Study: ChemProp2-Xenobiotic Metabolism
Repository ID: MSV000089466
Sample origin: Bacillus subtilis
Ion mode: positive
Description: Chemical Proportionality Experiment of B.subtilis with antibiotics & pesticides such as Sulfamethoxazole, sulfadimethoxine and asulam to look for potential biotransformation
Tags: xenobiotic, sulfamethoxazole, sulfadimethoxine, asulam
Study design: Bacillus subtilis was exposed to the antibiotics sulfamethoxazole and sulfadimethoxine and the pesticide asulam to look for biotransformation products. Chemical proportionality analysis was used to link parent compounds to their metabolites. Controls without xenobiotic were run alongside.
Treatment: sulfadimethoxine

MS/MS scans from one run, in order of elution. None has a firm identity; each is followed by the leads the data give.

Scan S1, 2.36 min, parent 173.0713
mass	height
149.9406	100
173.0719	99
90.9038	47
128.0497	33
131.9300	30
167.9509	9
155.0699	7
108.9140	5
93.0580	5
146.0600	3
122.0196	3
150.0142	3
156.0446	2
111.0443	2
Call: Tentative composition C10H9N2O+. This spectrum alone may not be enough to confirm it. Much of the strong signal is not assigned to this ion.

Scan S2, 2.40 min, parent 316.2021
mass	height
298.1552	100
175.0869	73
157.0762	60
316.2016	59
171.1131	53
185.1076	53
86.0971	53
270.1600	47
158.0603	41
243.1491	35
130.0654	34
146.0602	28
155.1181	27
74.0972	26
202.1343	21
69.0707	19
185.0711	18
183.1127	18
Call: Mass differences fit C2H6O to 270.1600. Low-mass fragments fit 171.1131 C8H15N2O2+, 157.0762 C10H9N2+, 155.1181 C8H15N2O+, 130.0654 C9H8N+, 86.0971 C5H12N+. Possible markers: 130.0654 (indole methylene), 86.0971 (leucine or isoleucine immonium).

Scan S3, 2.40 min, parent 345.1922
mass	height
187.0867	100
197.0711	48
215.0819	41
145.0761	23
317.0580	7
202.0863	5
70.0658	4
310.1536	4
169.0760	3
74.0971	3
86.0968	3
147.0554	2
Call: Candidate ion formulas, none certain: C18H25N4O3+ (score 0.68, explains 76%). If right, neutral C18H24N4O3, [M+H]+. Assuming C18H25N4O3+: peaks explained: 215.0819 C12H11N2O2+, 202.0863 C12H12NO2+, 197.0711 C12H9N2O+, 187.0867 C11H11N2O+, 145.0761 C9H9N2+.

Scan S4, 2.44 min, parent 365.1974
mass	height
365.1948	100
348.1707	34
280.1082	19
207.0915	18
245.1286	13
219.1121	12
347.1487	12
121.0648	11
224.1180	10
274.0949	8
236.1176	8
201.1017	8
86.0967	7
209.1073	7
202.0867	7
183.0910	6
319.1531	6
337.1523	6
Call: Mass differences fit NH3 to 348.1707. Low-mass fragments fit 121.0648 C8H9O+, 86.0967 C5H12N+. Possible markers: 86.0967 (leucine or isoleucine immonium).

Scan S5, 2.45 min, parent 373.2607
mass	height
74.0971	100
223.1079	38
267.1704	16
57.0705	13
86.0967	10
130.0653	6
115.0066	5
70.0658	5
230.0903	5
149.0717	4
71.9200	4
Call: Low-mass fragments fit 130.0653 C9H8N+, 86.0967 C5H12N+.

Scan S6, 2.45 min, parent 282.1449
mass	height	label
141.1023	100	C7H13N2O+
187.1079	50	C8H15N2O3+ (C5H5NO lost)
86.0606	31	C4H8NO+
169.0973	9	C8H13N2O2+
85.0401	8	C3H5N2O+
58.0659	7	C3H8N+
197.0923	7	C9H13N2O3+ (C4H7NO lost)
98.0968	4
222.1022	3
264.1123	3
236.1178	3
163.0497	2
Call: C13H20N3O4+; most likely C13H19N3O4 as [M+H]+. No structure assigned. (p = 0.89).
Candidates for C13H19N3O4 [M+H]+, with the chance of each: 0.16 CC(C)CC1NC(=O)N(CC(=O)N2CCCC2=O)C1=O (in silico); 0.84 none of these

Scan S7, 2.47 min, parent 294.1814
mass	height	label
181.0973	100	C9H13N2O2+
74.0971	50	C4H12N+
248.1758	44	C14H22N3O+ (CH2O2 lost)
294.1814	35	precursor
221.8429	8
209.0952	6
57.0706	3
266.1307	3
163.0876	3
248.0824	3
118.9158	3
Call: C15H24N3O3+; most likely C15H23N3O3 as [M+H]+. No structure assigned. (p = 0.83)

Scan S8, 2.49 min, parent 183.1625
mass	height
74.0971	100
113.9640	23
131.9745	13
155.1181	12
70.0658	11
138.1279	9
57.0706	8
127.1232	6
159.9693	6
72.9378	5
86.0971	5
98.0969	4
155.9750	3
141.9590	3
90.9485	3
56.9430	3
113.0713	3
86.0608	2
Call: Low-mass fragments fit 138.1279 C9H16N+, 127.1232 C7H15N2+.

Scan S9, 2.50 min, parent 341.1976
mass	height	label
341.1977	100	precursor
171.0918	56	C11H11N2+
159.0919	29	C10H11N2+
183.0929	16	C12H11N2+
324.1725	15
200.1186	13	C12H14N3+
86.0970	9	C5H12N+
219.1136	8	C12H15N2O2+
256.1089	6	C14H14N3O2+ (C5H11N lost)
130.0656	6	C9H8N+
196.1178	5
235.1190	5	C11H15N4O2+
168.1213	5
161.8372	4
228.1130	4	C13H14N3O+
70.0660	4	C4H8N+
248.2337	4
124.0204	3
Call: C19H25N4O2+; most likely C19H24N4O2 as [M+H]+. No structure assigned. (p = 0.83)

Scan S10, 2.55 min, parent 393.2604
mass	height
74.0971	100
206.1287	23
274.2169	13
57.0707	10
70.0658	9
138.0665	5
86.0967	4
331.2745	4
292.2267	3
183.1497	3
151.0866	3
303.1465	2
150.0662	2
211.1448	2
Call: Candidate ion formulas, none certain: C18H37N2O7+ (score 0.09, explains 41%). Low-mass fragments fit 74.0971 C4H12N+.

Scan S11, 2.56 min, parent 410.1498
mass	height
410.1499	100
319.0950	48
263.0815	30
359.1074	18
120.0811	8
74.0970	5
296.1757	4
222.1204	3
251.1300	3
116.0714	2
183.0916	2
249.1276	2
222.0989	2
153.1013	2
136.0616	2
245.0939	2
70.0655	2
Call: Low-mass fragments fit 120.0811 C8H10N+, 74.0970 C4H12N+. Possible markers: 120.0811 (phenylalanine immonium).

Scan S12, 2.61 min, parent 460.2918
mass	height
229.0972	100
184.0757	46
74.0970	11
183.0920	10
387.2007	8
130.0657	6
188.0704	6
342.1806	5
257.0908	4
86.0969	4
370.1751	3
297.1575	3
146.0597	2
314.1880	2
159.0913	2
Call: Low-mass fragments fit 130.0657 C9H8N+, 74.0970 C4H12N+.

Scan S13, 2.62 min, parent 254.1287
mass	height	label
254.1288	100	precursor
122.0841	81	C7H10N2+•
226.1339	36	C14H16N3+ (CO lost)
156.0115	15
237.1103	9
109.0764	9	C6H9N2+
108.0448	7	C6H6NO+
197.1078	4	C13H13N2+ (C2H3NO lost)
118.0656	3
92.0499	3
99.0554	3
93.0576	2
97.0765	2
147.0794	2
105.0701	2
158.0598	2
Call: Tentative composition C15H16N3O+. (p = 0.50)

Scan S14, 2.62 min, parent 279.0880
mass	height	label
279.0874	100	precursor
229.0608	39
183.0554	38	C11H7N2O+ (C4H4N2O lost)
201.0657	19	C11H9N2O2+ (C4H2N2 lost)
155.0603	18	C10H7N2+
185.0711	13	C11H9N2O+ (C4H2N2O lost)
113.0344	6	C4H5N2O2+
233.1548	4
106.0654	4
251.1376	3
237.1024	3
105.0705	3
120.0814	3
70.0656	3
261.0759	3
146.0602	2	C9H8NO+
215.1431	2
130.0652	2	C9H8N+
Call: C15H11N4O2+; most likely C15H10N4O2 as [M+H]+. No structure assigned. (p = 0.99).
Candidates for C15H10N4O2 [M+H]+, with the chance of each: 0.16 O=C(c1cnc[nH]1)c1nccc2c1[nH]c1ccc(O)cc12 (in silico); 0.03 O=C(c1cnc[nH]1)c1nc(O)cc2c1[nH]c1ccccc12 (in silico); 0.81 none of these

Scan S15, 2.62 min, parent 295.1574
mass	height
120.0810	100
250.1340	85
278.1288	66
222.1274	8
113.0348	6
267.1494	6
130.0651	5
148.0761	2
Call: Low-mass fragments fit 120.0810 C8H10N+. Possible markers: 120.0810 (phenylalanine immonium).

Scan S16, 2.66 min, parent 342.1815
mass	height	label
342.1824	100	precursor
183.0920	60	C12H11N2+
217.1336	40	C13H17N2O+
70.0658	35	C4H8N+
245.1287	18	C14H17N2O2+ (C5H7NO lost)
181.1345	11	C10H17N2O+
319.0496	10
211.0878	7	C13H11N2O+
74.0970	7	C4H12N+
197.0933	6	C9H13N2O3+
134.0601	6	C8H8NO+
161.0715	6	C9H9N2O+
86.0971	5	C5H12N+
296.1763	5	C18H22N3O+ (CH2O2 lost)
130.0655	5	C9H8N+
179.0819	5	C9H11N2O2+
209.1277	4
144.0809	4	C10H10N+
Call: C19H24N3O3+; most likely C19H23N3O3 as [M+H]+. No structure assigned. (p = 0.81)

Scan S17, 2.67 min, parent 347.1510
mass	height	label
347.1503	100	precursor
185.1075	95	C12H13N2+
329.1399	21	C20H17N4O+ (H2O lost)
146.0237	5
183.0925	3
224.1440	3
224.1231	3
151.8922	3
70.0658	2
175.1362	2
Call: Tentative composition C20H19N4O2+. (p = 0.78)

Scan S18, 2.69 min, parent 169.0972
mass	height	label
70.0658	100	C4H8N+ (C4H5NO2 lost)
169.0973	88	precursor
113.1076	50	C6H13N2+ (C2O2 lost)
141.1022	38	C7H13N2O+ (CO lost)
141.0659	37	C6H9N2O2+ (C2H4 lost)
98.0605	25	C5H8NO+ (C3H5NO lost)
124.1124	21
72.0815	21	C4H10N+ (C4H3NO2 lost)
57.0454	15	C2H5N2+
99.0560	14	C4H7N2O+ (C4H6O lost)
141.1391	10
72.0452	9	C3H6NO+ (C5H7NO lost)
57.0706	8	C4H9+
82.0657	5	C5H8N+ (C3H5NO2 lost)
96.0811	4	C6H10N+ (C2H3NO2 lost)
86.0605	4	C4H8NO+ (C4H5NO lost)
123.1173	4
81.0704	3
Call: [M+H]+ of C8H12N2O2; best candidate, uncertain: Cyclo(-Ala-Pro), CC1N=C(O)C2CCCN2C1=O. (p = 0.64).
Candidates for C8H12N2O2 [M+H]+, with the chance of each: 0.64 Cyclo(-Ala-Pro), CC1N=C(O)C2CCCN2C1=O; 0.03 3-methyl-6-propan-2-ylidenepiperazine-2,5-dione, CC(C)=C1NC(=O)C(C)NC1=O; 0.33 none of these

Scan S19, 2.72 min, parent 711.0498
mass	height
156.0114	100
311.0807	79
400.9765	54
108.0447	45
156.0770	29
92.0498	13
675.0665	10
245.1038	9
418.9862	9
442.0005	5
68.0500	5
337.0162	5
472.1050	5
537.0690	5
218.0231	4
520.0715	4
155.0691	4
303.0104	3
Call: Low-mass fragments fit 156.0770 C6H10N3O2+, 108.0447 C6H6NO+, 92.0498 C6H6N+, 68.0500 C4H6N+.

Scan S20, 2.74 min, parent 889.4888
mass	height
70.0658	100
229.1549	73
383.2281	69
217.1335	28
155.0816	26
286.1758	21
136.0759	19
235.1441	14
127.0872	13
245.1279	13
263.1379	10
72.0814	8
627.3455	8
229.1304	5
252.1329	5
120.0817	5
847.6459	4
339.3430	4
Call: Low-mass fragments fit 155.0816 C7H11N2O2+, 136.0759 C8H10NO+, 127.0872 C6H11N2O+, 72.0814 C4H10N+. Possible markers: 136.0759 (tyrosine immonium).

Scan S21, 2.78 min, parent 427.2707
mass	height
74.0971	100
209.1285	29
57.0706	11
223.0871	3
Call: Candidate ion formulas, none certain: C24H35N4O3+ (score 0.55, explains 80%). If right, neutral C24H34N4O3, [M+H]+. Assuming C24H35N4O3+: fragments: 209.1285 C11H17N2O2+, 74.0971 C4H12N+, 57.0706 C4H9+.

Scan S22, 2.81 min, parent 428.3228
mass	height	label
59.0498	100	C3H7O+
117.0914	24	C6H13O2+
74.0971	22
70.0658	8
57.0342	6	C3H5O+
285.1620	5
175.1333	5	C9H19O3+
209.1294	4
303.3270	4
375.3542	4
57.0534	4
Call: Tentative composition C20H46NO8+. (p = 0.75)

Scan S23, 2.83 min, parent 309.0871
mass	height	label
263.0815	100	C16H11N2O2+ (CH2O2 lost)
309.0870	47	precursor
281.0921	38	C16H13N2O3+ (CO lost)
206.0838	8
264.1492	4
137.0460	4
292.1441	4
235.0865	3
70.0658	2
207.0914	2
Call: [M+H]+ of C17H12N2O4, probably Flazin, O=C(O)c1cc2c([nH]c3ccccc32)c(-c2ccc(CO)o2)n1. (p = 0.76).
Candidates for C17H12N2O4 [M+H]+, with the chance of each: 0.76 Flazin, O=C(O)c1cc2c([nH]c3ccccc32)c(-c2ccc(CO)o2)n1; 0.24 none of these

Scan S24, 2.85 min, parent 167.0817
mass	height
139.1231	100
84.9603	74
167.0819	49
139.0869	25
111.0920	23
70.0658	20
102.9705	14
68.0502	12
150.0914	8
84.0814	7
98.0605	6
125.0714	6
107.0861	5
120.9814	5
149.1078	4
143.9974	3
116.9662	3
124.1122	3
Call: Tentative composition C8H11N2O2+. This spectrum alone may not be enough to confirm it. Much of the strong signal is not assigned to this ion.

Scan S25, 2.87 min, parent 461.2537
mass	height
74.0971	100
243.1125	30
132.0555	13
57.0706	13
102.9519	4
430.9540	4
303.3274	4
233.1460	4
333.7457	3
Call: Low-mass fragments fit 132.0555 C7H6N3+, 74.0971 C4H12N+.
